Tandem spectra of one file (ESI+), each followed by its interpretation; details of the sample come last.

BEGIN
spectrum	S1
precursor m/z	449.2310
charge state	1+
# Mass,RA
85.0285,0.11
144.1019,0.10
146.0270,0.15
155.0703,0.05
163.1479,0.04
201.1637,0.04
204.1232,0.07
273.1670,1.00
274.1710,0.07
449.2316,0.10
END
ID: Tentative formulas, best first: C20H37N2O7S+ (100% of fragment height). If C20H37N2O7S+: assigned ions: 273.1670 C18H25S+, 204.1232 C9H18NO4+, 201.1637 C15H21+, 163.1479 C12H19+, 155.0703 C8H11O3+, 146.0270 C5H8NO2S+, 144.1019 C7H14NO2+, 85.0285 C4H5O2+. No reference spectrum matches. RT = 2.7 min

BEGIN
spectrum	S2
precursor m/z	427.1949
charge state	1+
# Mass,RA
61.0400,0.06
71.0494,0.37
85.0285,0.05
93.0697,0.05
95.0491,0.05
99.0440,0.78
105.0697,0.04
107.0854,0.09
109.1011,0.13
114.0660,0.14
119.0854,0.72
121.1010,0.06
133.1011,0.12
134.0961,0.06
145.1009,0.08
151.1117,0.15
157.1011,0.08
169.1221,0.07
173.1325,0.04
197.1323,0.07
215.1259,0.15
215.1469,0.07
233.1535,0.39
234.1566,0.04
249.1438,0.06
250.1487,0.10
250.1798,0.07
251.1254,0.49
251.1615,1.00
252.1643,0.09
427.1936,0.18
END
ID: Likely formula C20H28N4O5 ([M+Na]+, ion C20H28N4NaO5+). Another ion of the same compound would help confirm this. RT = 2.7 min.
Peaks:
m/z 71.0494 C4H7O+
m/z 85.0285 C4H5O2+
m/z 93.0697 C7H9+
m/z 95.0491 C6H7O+
m/z 99.0440 C5H7O2+
m/z 105.0697 C8H9+
m/z 107.0854 C8H11+
m/z 109.1011 C8H13+
m/z 114.0660 C4H8N3O+
m/z 119.0854 C9H11+
m/z 121.1010 C9H13+
m/z 133.1011 C10H13+
m/z 134.0961 C9H12N+
m/z 145.1009 C11H13+
m/z 151.1117 C10H15O+
m/z 157.1011 C12H13+
m/z 169.1221 C10H17O2+
m/z 173.1325 C13H17+
m/z 197.1323 C15H17+
m/z 215.1469 C7H20N4NaO2+
m/z 233.1535 C15H21O2+
m/z 249.1438 C10H21N2O5+
m/z 250.1798 C15H24NO2+
m/z 251.1254 C12H20NaO4+
m/z 251.1615 C13H24NaO3+
m/z 427.1936 C20H28N4NaO5+ (precursor)

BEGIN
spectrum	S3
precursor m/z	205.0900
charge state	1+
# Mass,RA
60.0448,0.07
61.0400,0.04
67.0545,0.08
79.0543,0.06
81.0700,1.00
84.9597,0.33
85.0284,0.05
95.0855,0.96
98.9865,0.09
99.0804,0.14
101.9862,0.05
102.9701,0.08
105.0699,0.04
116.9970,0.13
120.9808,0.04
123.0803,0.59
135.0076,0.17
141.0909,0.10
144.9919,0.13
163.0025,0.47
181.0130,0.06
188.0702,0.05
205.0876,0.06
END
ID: Tentative composition C9H17O3S+. RT = 2.8 min.
Peaks:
m/z 67.0545 C5H7+
m/z 79.0543 C6H7+
m/z 81.0700 C6H9+
m/z 85.0284 C4H5O2+
m/z 95.0855 C7H11+
m/z 99.0804 C6H11O+
m/z 105.0699 C8H9+
m/z 123.0803 C8H11O+ (loss of CH6O2S)
m/z 141.0909 C8H13O2+ (loss of CH4OS)
m/z 205.0876 C9H17O3S+ (precursor)

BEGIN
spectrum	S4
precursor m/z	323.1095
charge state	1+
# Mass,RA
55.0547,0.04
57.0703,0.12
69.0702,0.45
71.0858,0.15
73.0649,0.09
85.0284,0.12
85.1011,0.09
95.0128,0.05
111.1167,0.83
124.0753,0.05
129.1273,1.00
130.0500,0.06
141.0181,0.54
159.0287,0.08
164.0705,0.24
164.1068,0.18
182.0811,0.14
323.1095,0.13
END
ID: Tentative composition C14H20NaO7+. Another ion of the same compound would help confirm this. RT = 2.8 min.
Peaks:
m/z 55.0547 C4H7+
m/z 57.0703 C4H9+
m/z 69.0702 C5H9+
m/z 71.0858 C5H11+
m/z 73.0649 C4H9O+
m/z 85.0284 C4H5O2+
m/z 85.1011 C6H13+
m/z 95.0128 C5H3O2+
m/z 111.1167 C8H15+
m/z 129.1273 C8H17O+
m/z 141.0181 C6H5O4+
m/z 159.0287 C6H7O5+
m/z 323.1095 C14H20NaO7+ (precursor)

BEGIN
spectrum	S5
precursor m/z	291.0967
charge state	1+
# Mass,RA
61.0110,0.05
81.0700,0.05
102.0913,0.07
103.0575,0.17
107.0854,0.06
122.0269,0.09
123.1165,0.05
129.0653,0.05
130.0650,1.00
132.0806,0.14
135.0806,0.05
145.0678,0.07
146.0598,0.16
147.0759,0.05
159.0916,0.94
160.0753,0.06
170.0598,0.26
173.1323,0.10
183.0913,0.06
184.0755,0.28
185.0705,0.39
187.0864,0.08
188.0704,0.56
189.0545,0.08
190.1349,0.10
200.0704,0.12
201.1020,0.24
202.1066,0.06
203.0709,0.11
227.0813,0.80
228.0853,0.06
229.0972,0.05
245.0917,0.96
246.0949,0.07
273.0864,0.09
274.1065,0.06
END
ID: [M+H]+ of C14H14N2O5; best candidate, uncertain: Malonyltryptophan, O=C(O)CC(=O)NC(Cc1c[nH]c2ccccc12)C(=O)O. Class: Carboxylic acids and derivatives. RT = 2.8 min.
Peaks:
m/z 81.0700 C6H9+
m/z 107.0854 C8H11+
m/z 129.0653 C5H9N2O2+
m/z 130.0650 C9H8N+
m/z 132.0806 C9H10N+
m/z 135.0806 C9H11O+
m/z 146.0598 C9H8NO+
m/z 159.0916 C10H11N2+
m/z 160.0753 C10H10NO+
m/z 170.0598 C11H8NO+
m/z 183.0913 C12H11N2+
m/z 184.0755 C12H10NO+
m/z 185.0705 C11H9N2O+
m/z 187.0864 C11H11N2O+
m/z 188.0704 C11H10NO2+
m/z 189.0545 C11H9O3+
m/z 200.0704 C12H10NO2+ (loss of C2H5NO3)
m/z 201.1020 C12H13N2O+ (loss of C2H2O4)
m/z 203.0709 C12H11O3+ (loss of C2H4N2O2)
m/z 227.0813 C13H11N2O2+ (loss of CH2O2 + H2O)
m/z 229.0972 C13H13N2O2+ (loss of CH2O3)
m/z 245.0917 C13H13N2O3+ (loss of CH2O2)
m/z 273.0864 C14H13N2O4+ (loss of H2O)
Possible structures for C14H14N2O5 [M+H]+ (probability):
Malonyltryptophan, O=C(O)CC(=O)NC(Cc1c[nH]c2ccccc12)C(=O)O, p=66%
none of these, p=34%

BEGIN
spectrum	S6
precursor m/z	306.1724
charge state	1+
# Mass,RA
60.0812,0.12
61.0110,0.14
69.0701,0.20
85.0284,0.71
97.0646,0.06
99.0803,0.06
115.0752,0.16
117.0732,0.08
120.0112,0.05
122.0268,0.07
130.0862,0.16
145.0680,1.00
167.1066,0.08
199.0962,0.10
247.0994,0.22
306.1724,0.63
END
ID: Likely formula C14H27NO4S ([M+H]+, ion C14H28NO4S+). RT = 2.8 min.
Peaks:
m/z 60.0812 C3H10N+
m/z 61.0110 C2H5S+
m/z 69.0701 C5H9+
m/z 85.0284 C4H5O2+
m/z 97.0646 C6H9O+
m/z 99.0803 C6H11O+
m/z 115.0752 C6H11O2+
m/z 117.0732 C6H13S+
m/z 120.0112 C3H6NO2S+
m/z 122.0268 C3H8NO2S+
m/z 130.0862 C6H12NO2+
m/z 145.0680 C7H13OS+
m/z 167.1066 C10H15O2+
m/z 199.0962 C10H15O4+
m/z 247.0994 C11H19O4S+ (loss of C3H9N)
m/z 306.1724 C14H28NO4S+ (precursor)
Possible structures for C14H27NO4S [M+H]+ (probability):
CSCCCCCC(=O)OC(CC(=O)[O-])C[N+](C)(C)C (in silico), p=21%
none of these, p=79%

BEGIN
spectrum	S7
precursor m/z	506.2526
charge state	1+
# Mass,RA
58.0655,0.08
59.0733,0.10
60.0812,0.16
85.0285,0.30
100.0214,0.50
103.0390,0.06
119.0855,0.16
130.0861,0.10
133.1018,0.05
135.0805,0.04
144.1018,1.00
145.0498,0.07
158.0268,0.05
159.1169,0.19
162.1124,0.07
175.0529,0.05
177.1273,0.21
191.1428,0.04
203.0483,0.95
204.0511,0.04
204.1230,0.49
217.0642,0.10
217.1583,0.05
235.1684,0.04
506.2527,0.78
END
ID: Low-mass fragments fit 162.1124 C7H16NO3+, 159.1169 C12H15+, 144.1018 C7H14NO2+, 130.0861 C6H12NO2+, 119.0855 C9H11+, 103.0390 C4H7O3+, 85.0285 C4H5O2+, 60.0812 C3H10N+, 58.0655 C3H8N+. Tentative formulas, best first: C22H40N3O8S+ (97% of fragment height). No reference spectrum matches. RT = 2.8 min

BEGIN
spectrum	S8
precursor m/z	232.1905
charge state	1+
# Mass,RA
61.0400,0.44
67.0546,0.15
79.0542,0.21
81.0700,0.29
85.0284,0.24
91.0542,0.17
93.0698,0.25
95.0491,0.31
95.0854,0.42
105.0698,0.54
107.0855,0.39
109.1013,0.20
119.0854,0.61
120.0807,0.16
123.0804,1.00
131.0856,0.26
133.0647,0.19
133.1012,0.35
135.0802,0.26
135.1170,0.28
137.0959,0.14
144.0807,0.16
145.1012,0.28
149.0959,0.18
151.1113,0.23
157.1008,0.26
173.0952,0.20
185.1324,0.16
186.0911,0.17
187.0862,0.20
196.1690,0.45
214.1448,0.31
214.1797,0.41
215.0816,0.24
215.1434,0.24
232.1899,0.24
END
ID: Tentative composition C12H26NO3+. RT = 2.8 min.
Peaks:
m/z 67.0546 C5H7+
m/z 79.0542 C6H7+
m/z 81.0700 C6H9+
m/z 85.0284 C4H5O2+
m/z 91.0542 C7H7+
m/z 93.0698 C7H9+
m/z 95.0491 C6H7O+
m/z 95.0854 C7H11+
m/z 105.0698 C8H9+
m/z 107.0855 C8H11+
m/z 109.1013 C8H13+
m/z 119.0854 C9H11+
m/z 123.0804 C8H11O+
m/z 133.1012 C10H13+ (loss of C2H13NO3)
m/z 135.1170 C10H15+ (loss of C2H11NO3)
m/z 137.0959 C9H13O+ (loss of C3H13NO2)
m/z 151.1113 C10H15O+ (loss of C2H11NO2)
m/z 196.1690 C12H22NO+ (loss of 2 H2O)
m/z 214.1797 C12H24NO2+ (loss of H2O)
m/z 232.1899 C12H26NO3+ (precursor)

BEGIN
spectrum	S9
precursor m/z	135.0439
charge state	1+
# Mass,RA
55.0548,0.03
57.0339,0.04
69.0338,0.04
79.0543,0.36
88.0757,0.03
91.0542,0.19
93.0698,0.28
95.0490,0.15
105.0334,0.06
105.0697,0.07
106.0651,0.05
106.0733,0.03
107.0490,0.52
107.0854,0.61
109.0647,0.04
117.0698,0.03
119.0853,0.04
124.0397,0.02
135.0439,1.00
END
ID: Ion formula C8H7O2+; adduct and structure open. RT = 2.9 min.
Peaks:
m/z 69.0338 C4H5O+ (loss of C4H2O)
m/z 79.0543 C6H7+ (loss of C2O2)
m/z 91.0542 C7H7+ (loss of CO2)
m/z 105.0334 C7H5O+ (loss of CH2O)
m/z 107.0490 C7H7O+ (loss of CO)
m/z 135.0439 C8H7O2+ (precursor)

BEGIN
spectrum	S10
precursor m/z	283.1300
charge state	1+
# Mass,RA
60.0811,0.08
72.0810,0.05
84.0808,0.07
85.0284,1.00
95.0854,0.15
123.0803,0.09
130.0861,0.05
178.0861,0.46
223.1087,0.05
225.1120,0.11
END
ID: Low-mass fragments fit 123.0803 C8H11O+, 95.0854 C7H11+, 85.0284 C4H5O2+, 84.0808 C5H10N+, 60.0811 C3H10N+. No confident formula. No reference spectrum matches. RT = 2.9 min

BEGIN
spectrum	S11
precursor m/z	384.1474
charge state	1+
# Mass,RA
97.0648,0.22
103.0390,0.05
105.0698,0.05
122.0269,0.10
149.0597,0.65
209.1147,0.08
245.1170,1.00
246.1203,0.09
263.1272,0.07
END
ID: Tentative composition C18H26NO6S+. RT = 2.9 min.
Peaks:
m/z 97.0648 C6H9O+
m/z 103.0390 C4H7O3+
m/z 105.0698 C8H9+
m/z 122.0269 C3H8NO2S+
m/z 149.0597 C9H9O2+
m/z 245.1170 C15H17O3+
m/z 263.1272 C15H19O4+

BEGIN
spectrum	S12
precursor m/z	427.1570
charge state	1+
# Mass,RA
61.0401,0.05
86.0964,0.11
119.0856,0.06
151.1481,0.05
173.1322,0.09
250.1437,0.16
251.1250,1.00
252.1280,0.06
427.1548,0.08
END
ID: Neutral losses: C6H8O6 to 251.1250. Low-mass fragments fit 173.1322 C13H17+, 151.1481 C11H19+, 119.0856 C9H11+, 86.0964 C5H12N+. No confident formula. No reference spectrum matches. RT = 3.0 min

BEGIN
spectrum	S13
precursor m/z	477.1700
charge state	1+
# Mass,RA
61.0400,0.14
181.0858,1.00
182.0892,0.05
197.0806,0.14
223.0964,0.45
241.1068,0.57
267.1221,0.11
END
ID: Tentative formulas, best first: C19H29N2O12+ (94% of fragment height). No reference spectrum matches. RT = 3.0 min

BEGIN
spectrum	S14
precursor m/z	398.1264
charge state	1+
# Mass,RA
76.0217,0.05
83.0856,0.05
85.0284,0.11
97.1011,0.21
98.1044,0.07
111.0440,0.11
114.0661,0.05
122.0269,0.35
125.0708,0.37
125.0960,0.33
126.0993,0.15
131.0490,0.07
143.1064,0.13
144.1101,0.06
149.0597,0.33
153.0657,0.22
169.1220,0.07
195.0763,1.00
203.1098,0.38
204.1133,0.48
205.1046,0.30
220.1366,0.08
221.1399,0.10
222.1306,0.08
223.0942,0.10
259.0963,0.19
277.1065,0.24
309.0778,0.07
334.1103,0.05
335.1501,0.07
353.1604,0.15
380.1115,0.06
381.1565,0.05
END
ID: Low-mass fragments fit 169.1220 C10H17O2+, 153.0657 C7H9N2O2+, 143.1064 C8H15O2+, 125.0960 C8H13O+, 125.0708 C6H9N2O+, 111.0440 C6H7O2+, 97.1011 C7H13+, 85.0284 C4H5O2+, 83.0856 C6H11+. No confident formula. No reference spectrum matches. RT = 3.0 min

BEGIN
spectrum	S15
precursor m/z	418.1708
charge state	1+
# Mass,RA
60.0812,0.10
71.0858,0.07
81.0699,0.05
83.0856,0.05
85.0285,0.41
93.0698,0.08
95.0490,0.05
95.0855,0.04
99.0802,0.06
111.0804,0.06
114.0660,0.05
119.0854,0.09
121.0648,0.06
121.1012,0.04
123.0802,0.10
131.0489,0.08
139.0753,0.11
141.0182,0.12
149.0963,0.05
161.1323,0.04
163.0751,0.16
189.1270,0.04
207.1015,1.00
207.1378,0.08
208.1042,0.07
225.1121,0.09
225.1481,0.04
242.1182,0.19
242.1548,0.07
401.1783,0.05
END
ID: Tentative composition C18H28NO10+. Another ion of the same compound would help confirm this. RT = 3.0 min.
Peaks:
m/z 60.0812 C3H10N+
m/z 71.0858 C5H11+
m/z 81.0699 C6H9+
m/z 83.0856 C6H11+
m/z 85.0285 C4H5O2+
m/z 93.0698 C7H9+
m/z 95.0490 C6H7O+
m/z 95.0855 C7H11+
m/z 99.0802 C6H11O+
m/z 111.0804 C7H11O+
m/z 119.0854 C9H11+
m/z 121.0648 C8H9O+
m/z 121.1012 C9H13+
m/z 123.0802 C8H11O+
m/z 131.0489 C9H7O+
m/z 139.0753 C8H11O2+
m/z 141.0182 C6H5O4+
m/z 149.0963 C10H13O+
m/z 161.1323 C12H17+
m/z 163.0751 C10H11O2+
m/z 189.1270 C13H17O+
m/z 207.1015 C12H15O3+
m/z 207.1378 C13H19O2+
m/z 225.1121 C12H17O4+
m/z 225.1481 C13H21O3+
m/z 242.1182 C15H16NO2+

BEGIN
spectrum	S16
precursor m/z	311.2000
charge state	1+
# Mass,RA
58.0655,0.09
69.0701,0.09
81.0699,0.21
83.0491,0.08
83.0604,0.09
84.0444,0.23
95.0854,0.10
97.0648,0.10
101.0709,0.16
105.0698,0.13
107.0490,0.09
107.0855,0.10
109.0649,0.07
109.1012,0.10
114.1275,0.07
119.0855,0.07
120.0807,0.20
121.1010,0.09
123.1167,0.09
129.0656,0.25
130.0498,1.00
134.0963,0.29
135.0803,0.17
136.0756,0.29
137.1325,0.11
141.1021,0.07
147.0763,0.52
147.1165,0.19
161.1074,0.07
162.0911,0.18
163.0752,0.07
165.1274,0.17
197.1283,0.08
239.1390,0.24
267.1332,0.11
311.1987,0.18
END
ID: Low-mass fragments fit 165.1274 C11H17O+, 161.1074 C10H13N2+, 147.1165 C11H15+, 137.1325 C10H17+, 135.0803 C9H11O+, 134.0963 C9H12N+, 123.1167 C9H15+, 121.1010 C9H13+, 120.0807 C8H10N+, 119.0855 C9H11+, 114.1275 C7H16N+, 109.1012 C8H13+, 109.0649 C7H9O+, 107.0855 C8H11+, 107.0490 C7H7O+, 105.0698 C8H9+, 101.0709 C4H9N2O+, 97.0648 C6H9O+, 95.0854 C7H11+, 84.0444 C4H6NO+, 83.0604 C4H7N2+, 83.0491 C5H7O+, 81.0699 C6H9+, 69.0701 C5H9+, 58.0655 C3H8N+. No confident formula. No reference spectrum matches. RT = 3.0 min

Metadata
Organism or sample type: Homo sapiens
Mass spectrometer: Q Exactive
Preparation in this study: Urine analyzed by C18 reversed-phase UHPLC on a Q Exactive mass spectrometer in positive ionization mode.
Clinical group: type 1 diabetes
Method: C18 RP-UHPLC positive mode, Q Exactive
Material: urine
Study: SEED Grants - - Urine
